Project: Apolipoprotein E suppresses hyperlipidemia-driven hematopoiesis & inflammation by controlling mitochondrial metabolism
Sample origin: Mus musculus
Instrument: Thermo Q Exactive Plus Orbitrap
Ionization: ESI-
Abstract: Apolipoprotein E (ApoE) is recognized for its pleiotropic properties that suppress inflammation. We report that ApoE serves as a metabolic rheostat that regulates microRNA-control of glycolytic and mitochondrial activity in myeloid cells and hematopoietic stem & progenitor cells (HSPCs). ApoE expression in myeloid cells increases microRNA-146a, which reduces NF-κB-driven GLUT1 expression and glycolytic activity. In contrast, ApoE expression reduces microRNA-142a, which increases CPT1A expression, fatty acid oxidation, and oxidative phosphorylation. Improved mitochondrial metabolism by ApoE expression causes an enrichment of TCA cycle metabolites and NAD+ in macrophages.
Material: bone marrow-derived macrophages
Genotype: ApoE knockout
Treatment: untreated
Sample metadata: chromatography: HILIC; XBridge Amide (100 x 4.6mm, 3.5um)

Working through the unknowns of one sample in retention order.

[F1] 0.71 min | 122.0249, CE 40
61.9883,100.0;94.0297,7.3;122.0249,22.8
Ion formula probably C6H4NO2-. Some main peaks are unassigned, so the spectrum may be mixed. The spectrum may be mixed.

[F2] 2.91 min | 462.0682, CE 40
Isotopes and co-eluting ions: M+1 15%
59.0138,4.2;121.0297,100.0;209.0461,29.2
Candidate ion formulas, none certain: C21H20NO7S2- (score 0.39, explains 95%). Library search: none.

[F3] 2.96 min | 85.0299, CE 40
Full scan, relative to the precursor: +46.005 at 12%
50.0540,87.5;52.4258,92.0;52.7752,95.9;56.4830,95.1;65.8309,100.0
Ion formula probably C4H5O2-. This ion alone may not settle the call. Some main peaks are unassigned, so the spectrum may be mixed.
